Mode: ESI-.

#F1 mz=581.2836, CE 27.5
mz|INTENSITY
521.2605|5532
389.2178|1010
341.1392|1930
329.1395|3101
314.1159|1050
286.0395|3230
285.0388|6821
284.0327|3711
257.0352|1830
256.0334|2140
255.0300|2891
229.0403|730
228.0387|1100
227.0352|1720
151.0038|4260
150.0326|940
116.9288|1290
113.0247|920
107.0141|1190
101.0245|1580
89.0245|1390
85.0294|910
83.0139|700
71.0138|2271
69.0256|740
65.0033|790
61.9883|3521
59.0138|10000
By mass alone: 113.0247 C5H5O3-, 101.0245 C4H5O3-, 89.0245 C3H5O3-, 85.0294 C4H5O2-, 83.0139 C4H3O2-, 71.0138 C3H3O2-, 59.0138 C2H3O2-. No formula scored well. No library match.

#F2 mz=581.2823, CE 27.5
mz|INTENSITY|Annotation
521.2605|1980|C24H41O12- loss of C2H4O2
419.1103|230|
390.2220|270|
389.2181|3479|C19H33O8-
270.0492|740|
269.0456|10000|C15H9O5-
225.0553|260|
191.0563|440|C7H11O6-
178.9984|490|
161.0456|530|C6H9O5-
152.0118|660|
151.0038|1020|
149.0457|400|C5H9O5-
131.0350|680|C5H7O4-
125.0249|330|
117.0348|380|
113.0246|700|C5H5O3-
107.0141|380|
101.0245|1470|C4H5O3-
99.0090|300|
89.0245|1270|C3H5O3-
85.0296|730|C4H5O2-
83.0140|390|
73.0295|530|C3H5O2-
71.0139|1880|C3H3O2-
65.0033|330|
61.9884|900|
59.0139|2130|C2H3O2-
Ion formula probably C26H45O14-. (p = 0.58).

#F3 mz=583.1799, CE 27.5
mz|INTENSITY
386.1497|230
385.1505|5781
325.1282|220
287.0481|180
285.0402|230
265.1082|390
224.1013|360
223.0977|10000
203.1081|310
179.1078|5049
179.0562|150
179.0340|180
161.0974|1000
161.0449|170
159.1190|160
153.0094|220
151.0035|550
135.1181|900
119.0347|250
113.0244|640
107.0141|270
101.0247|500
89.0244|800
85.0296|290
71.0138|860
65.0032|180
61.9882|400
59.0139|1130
By mass alone: 135.1181 C10H15-, 113.0244 C5H5O3-, 89.0244 C3H5O3-, 71.0138 C3H3O2-, 59.0139 C2H3O2-. No formula scored well. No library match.

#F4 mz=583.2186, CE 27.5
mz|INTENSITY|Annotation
535.1957|150|
369.1342|2140|C21H21O6-
357.1344|2310|C20H21O6-
354.1113|370|
342.1104|540|
339.1240|160|
339.0876|870|C19H15O6-
327.0876|620|C18H15O6-
324.0995|150|
323.0923|350|
312.0640|170|
283.0970|160|
268.0750|240|
196.0691|240|
195.0663|6362|C10H11O4-
180.0428|690|
166.0591|310|
165.0558|10000|C9H9O3-
164.0480|350|
151.0363|250|
150.0324|9219|C8H6O3-•
149.0246|1810|C8H5O3-
133.0296|150|
122.0375|1429|C7H6O2-•
121.0297|460|C7H5O2-
93.0346|370|
69.0287|280|
61.9884|280|
Tentatively buddlenol B, COc1cc(C(O)C(CO)Oc2c(OC)cc(C3Oc4c(OC)cc(C=CCO)cc4C3CO)cc2OC)ccc1O or a related isomer (C31H36O11, [M-H]-). (p = 0.51).
Candidates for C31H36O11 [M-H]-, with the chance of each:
0.35 buddlenol B, COc1cc(C(O)C(CO)Oc2c(OC)cc(C3Oc4c(OC)cc(C=CCO)cc4C3CO)cc2OC)ccc1O
0.03 Ficusesquilignan A, COc1cc(C(O)C(CO)Oc2ccc(C3OCC4C(c5cc(OC)c(O)c(OC)c5)OCC34)cc2OC)ccc1O
0.62 none of these

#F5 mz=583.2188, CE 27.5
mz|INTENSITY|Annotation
583.2173|180|C31H35O11- precursor
483.1663|1650|C26H27O9-
384.1172|810|
383.1138|10000|C21H19O7-
368.0901|860|
353.0668|1780|C19H13O7-
337.0722|310|
326.0771|260|
325.0719|2100|C18H13O6-
311.0568|170|
310.0482|280|
309.0770|250|
308.0683|190|
307.0630|230|
297.0764|630|C17H13O5-
296.0687|200|
293.0457|560|C17H9O5-
282.0529|260|
279.0653|220|
267.0656|160|
265.0506|740|C16H9O4-
264.0428|350|
254.0591|260|
253.0503|160|
241.0508|250|
239.0716|160|
213.0559|210|
99.0453|4121|C5H7O2-
Likely formula C31H36O11 ([M-H]-, ion C31H35O11-). (p = 0.72).
Candidates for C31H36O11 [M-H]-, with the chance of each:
0.29 CC=C(C)C(=O)OC1c2cc3c(c(O)c2-c2c(cc(OC)c(OC)c2O)C(OC(=O)C(C)=CC)C(C)(O)C1C)OCO3
0.71 none of these

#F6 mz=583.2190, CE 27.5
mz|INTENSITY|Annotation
535.2013|350|
387.1453|1281|C21H23O7-
373.1295|150|
357.1353|890|C20H21O6-
357.0964|160|
329.1031|130|
251.1651|130|
196.0692|300|
195.0664|6279|C10H11O4-
190.0636|150|
189.0557|120|
181.0506|630|C9H9O4-
180.0429|670|
166.0588|270|
166.0275|500|
165.0558|10000|C9H9O3-
164.0477|310|
151.0405|710|C8H7O3-
151.0040|210|
150.0324|8662|C8H6O3-•
149.0246|1851|C8H5O3-
137.0246|180|
136.0166|590|
133.0296|150|
122.0376|1320|C7H6O2-•
121.0296|490|C7H5O2-
93.0349|360|
61.9883|620|
Likely formula C31H36O11 ([M-H]-, ion C31H35O11-). Likely class: Furanoid lignans. (p = 0.99).
Candidates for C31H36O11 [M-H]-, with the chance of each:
0.08 Hedyotol C, COc1cc(C(O)C(CO)Oc2c(OC)cc(C3OCC4C(c5ccc(O)c(OC)c5)OCC34)cc2OC)ccc1O
0.04 Ficusesquilignan A, COc1cc(C(O)C(CO)Oc2ccc(C3OCC4C(c5cc(OC)c(O)c(OC)c5)OCC34)cc2OC)ccc1O
0.88 none of these

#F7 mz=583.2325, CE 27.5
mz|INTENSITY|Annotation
573.3658|270|
548.2595|1310|
547.2549|10000|C29H39O10- loss of HCl
529.2446|310|
523.2319|970|
515.2296|640|C28H35O9- loss of CH5ClO
467.2438|390|
383.1147|1281|
353.0656|380|
325.7417|270|
325.0714|470|
297.1497|450|C19H21O3-
297.0780|310|
257.1191|450|C16H17O3-
191.0569|280|
179.1080|400|C11H15O2-
135.0454|880|C8H7O2-
121.9961|270|
121.0660|520|C8H9O-
121.0297|300|
99.0452|1470|C5H7O2-
95.0496|320|
85.0301|330|
75.0091|300|
73.0295|900|C3H5O2-
61.9884|1740|
59.0138|790|C2H3O2-
57.0343|310|
Ion formula probably C29H40ClO10-. (p = 0.58).

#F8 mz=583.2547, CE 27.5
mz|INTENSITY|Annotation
547.2510|400|
529.2421|280|
514.2727|250|
295.7558|210|
198.0558|230|
191.0560|370|
99.0448|270|
89.0245|4880|C3H5O3-
88.9882|10000|C2HO4-
88.0038|400|
87.0088|760|C3H3O3-
69.0131|1410|
69.0089|960|
61.9883|1200|
60.9932|1630|CHO3-
59.0138|560|C2H3O2-
Ion formula probably C32H39O10-. (p = 0.61).

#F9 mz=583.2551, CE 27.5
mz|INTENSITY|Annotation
547.2881|100|
545.2785|100|
524.2388|1100|
523.2341|8828|C30H35O8- loss of C2H4O2
505.2225|680|C30H33O7- loss of C2H6O3
479.2442|220|
461.2319|420|
417.2440|220|
399.2346|190|
362.7866|100|
359.1991|120|
331.2075|110|
227.1076|160|
199.0769|130|
123.0455|120|
112.0168|350|
111.0089|230|
97.0294|100|
75.0088|160|
72.9932|120|
61.9883|120|
59.0139|10000|C2H3O2-
Ion formula probably C32H39O10-. (p = 0.85).

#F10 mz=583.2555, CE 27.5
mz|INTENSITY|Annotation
483.2064|540|
468.1797|270|
453.1566|450|C25H25O8-
423.1104|230|
384.1538|380|
383.1505|4880|C22H23O6-
369.1298|250|
368.1266|1429|C21H20O6-•
353.1029|2490|C20H17O6-
352.1323|240|
338.0800|460|
337.1079|890|C20H17O5-
325.1070|570|
323.0566|900|C18H11O6-
322.0855|330|
310.0854|210|
307.0616|470|C18H11O5-
295.0615|440|C17H11O5-
294.0890|210|
282.0900|230|
279.0664|440|C17H11O4-
267.0651|510|
116.9289|290|
100.0484|260|
99.9262|290|
99.0453|10000|C5H7O2-
96.9698|270|
78.9591|240|
Ion formula probably C32H39O10-. (p = 0.60).

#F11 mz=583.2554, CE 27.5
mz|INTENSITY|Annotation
583.2546|10000|C32H39O10- precursor
542.2499|380|
541.2450|2810|C30H37O9- loss of C2H2O
523.2344|2271|C30H35O8- loss of C2H4O2
495.2383|410|C29H35O7- loss of C3H4O3
479.2429|350|
461.2349|460|C29H33O5-
443.2193|460|
429.1918|360|C24H29O7-
399.2323|410|
307.1711|400|C21H23O2-
227.1447|420|C16H19O-
153.0562|1200|C8H9O3-
137.0609|760|C8H9O2-
135.0454|460|C8H7O2-
127.0403|2419|C6H7O3-
125.0244|650|C6H5O3-
121.0662|410|C8H9O-
113.0244|770|C5H5O3-
109.0659|440|C7H9O-
97.0296|2040|C5H5O2-
93.0348|360|C6H5O-
83.0503|4341|C5H7O-
71.0137|370|C3H3O2-
69.0469|1360|
69.0347|940|C4H5O-
61.9883|1500|
59.0139|7402|C2H3O2-
Ion formula probably C32H39O10-. (p = 0.81).

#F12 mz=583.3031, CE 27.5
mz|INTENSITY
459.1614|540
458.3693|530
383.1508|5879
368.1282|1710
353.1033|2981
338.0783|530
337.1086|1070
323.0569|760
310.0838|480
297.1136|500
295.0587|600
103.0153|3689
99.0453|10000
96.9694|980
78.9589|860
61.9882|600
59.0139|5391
By mass alone: 99.0453 C5H7O2-, 59.0139 C2H3O2-. No formula scored well. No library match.

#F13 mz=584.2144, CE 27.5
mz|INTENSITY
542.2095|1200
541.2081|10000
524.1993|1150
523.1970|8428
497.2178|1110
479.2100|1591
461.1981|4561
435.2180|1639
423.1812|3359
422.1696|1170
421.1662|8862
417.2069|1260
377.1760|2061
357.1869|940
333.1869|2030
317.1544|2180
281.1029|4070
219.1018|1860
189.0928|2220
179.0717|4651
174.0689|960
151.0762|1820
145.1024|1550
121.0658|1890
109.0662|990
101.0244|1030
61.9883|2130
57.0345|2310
Candidate ion formulas, none certain: C30H34NO11- 0.82. If C30H34NO11-: fragments: 541.2081 C29H33O10-, 523.1970 C29H31O9-, 497.2178 C28H33O8-, 461.1981 C28H29O6-, 435.2180 C27H31O5-, 423.1812 C25H27O6-, 421.1662 C25H25O6-, 417.2069 C27H29O4-, 377.1760 C24H25O4-, 357.1869 C25H25O2-, 333.1869 C23H25O2-, 317.1544 C22H21O2-, 281.1029 C14H17O6-, 189.0928 C12H13O2-, 179.0717 C10H11O3-, 151.0762 C9H11O2-, 145.1024 C11H13-, 121.0658 C8H9O-, 109.0662 C7H9O-, 101.0244 C4H5O3-, 57.0345 C3H5O-. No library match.

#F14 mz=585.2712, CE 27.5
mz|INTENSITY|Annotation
526.2513|430|
525.2502|2859|C30H37O8- loss of C2H4O2
507.2383|350|
481.2567|460|
463.2495|290|
445.2392|270|
415.2122|440|C24H31O6-
409.4858|140|
401.2482|270|
385.2585|200|
385.1655|500|C22H25O6-
353.2112|170|
243.9331|140|
209.1182|220|
191.0559|280|
139.0766|1750|C8H11O2-
137.0608|160|
135.0459|180|
125.0244|200|
101.0242|170|
99.0452|140|
89.0244|190|
71.0139|270|
69.0113|1090|
61.9883|1040|
60.0171|170|
59.0138|10000|C2H3O2-
57.0344|170|
Ion formula probably C32H41O10-. (p = 0.59).

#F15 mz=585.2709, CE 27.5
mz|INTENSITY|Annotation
525.2479|790|
499.8773|600|
427.2270|990|
419.2570|790|
401.2517|580|
397.2028|1160|C24H29O5-
393.2083|1710|C25H29O4-
371.1909|940|
369.1711|1379|C22H25O5-
349.2175|1150|C24H29O2-
331.2056|720|
307.1719|880|
211.1496|690|C16H19-
153.0559|2250|C8H9O3-
137.0611|580|C8H9O2-
135.0454|1910|C8H7O2-
127.0403|6060|C6H7O3-
125.0240|700|C6H5O3-
121.0663|820|C8H9O-
113.0246|2330|C5H5O3-
111.0816|720|C7H11O-
107.0504|750|C7H7O-
99.0452|830|C5H7O2-
97.0297|1370|C5H5O2-
83.0503|5879|C5H7O-
69.0347|2480|C4H5O-
61.9886|790|
59.0139|10000|C2H3O2-
Ion formula probably C32H41O10-. (p = 0.81).

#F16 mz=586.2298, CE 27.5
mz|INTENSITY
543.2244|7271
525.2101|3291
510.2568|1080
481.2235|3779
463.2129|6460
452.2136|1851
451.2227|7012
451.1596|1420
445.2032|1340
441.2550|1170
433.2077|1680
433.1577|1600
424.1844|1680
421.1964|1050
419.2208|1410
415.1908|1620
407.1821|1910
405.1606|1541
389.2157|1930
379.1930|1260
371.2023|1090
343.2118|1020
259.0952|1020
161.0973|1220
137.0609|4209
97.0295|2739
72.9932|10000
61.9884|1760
Mass differences fit HNCO to 543.2244. By mass alone: 97.0295 C5H5O2-, 72.9932 C2HO3-. No formula scored well. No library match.

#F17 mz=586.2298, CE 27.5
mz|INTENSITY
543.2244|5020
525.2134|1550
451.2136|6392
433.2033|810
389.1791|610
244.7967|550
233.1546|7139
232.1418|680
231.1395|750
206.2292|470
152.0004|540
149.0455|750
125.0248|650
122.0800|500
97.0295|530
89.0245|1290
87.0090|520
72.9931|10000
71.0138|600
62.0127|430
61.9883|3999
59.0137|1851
Mass differences fit HNCO to 543.2244. Candidate ion formulas, none certain: C30H36NO11- 0.87. If C30H36NO11-: fragments: 543.2244 C29H35O10-, 525.2134 C29H33O9-, 451.2136 C27H31O6-, 433.2033 C27H29O5-, 233.1546 C15H21O2-, 231.1395 C15H19O2-, 149.0455 C5H9O5-, 125.0248 C6H5O3-, 97.0295 C5H5O2-, 89.0245 C3H5O3-, 87.0090 C3H3O3-, 72.9931 C2HO3-, 71.0138 C3H3O2-, 59.0137 C2H3O2-. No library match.

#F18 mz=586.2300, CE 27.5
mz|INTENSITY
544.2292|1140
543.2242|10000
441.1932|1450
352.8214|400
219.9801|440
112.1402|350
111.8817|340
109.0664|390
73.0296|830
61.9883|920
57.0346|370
Mass differences fit HNCO to 543.2242. Candidate ion formulas, none certain: C30H36NO11- 0.83. Top candidate: [M-H]- of C30H37NO11. If C30H36NO11-: main product ions: 543.2242 C29H35O10-, 441.1932 C25H29O7-, 73.0296 C3H5O2-. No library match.

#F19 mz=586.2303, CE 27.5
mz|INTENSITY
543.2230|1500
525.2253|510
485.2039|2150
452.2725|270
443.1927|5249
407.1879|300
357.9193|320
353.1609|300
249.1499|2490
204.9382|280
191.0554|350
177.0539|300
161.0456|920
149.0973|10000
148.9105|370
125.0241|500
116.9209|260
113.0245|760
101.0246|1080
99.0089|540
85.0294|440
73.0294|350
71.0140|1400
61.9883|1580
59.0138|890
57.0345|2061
Candidate ion formulas, none certain: C30H36NO11- 0.63. If C30H36NO11-: peaks explained: 543.2230 C29H35O10-, 443.1927 C21H31O10-, 249.1499 C15H21O3-, 161.0456 C6H9O5-, 149.0973 C10H13O-, 125.0241 C6H5O3-, 113.0245 C5H5O3-, 101.0246 C4H5O3-, 99.0089 C4H3O3-, 85.0294 C4H5O2-, 71.0140 C3H3O2-, 59.0138 C2H3O2-, 57.0345 C3H5O-. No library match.

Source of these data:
Organism listed for the study: Schisandra chinensis
Mass spectrometer: Q Exactive
Project: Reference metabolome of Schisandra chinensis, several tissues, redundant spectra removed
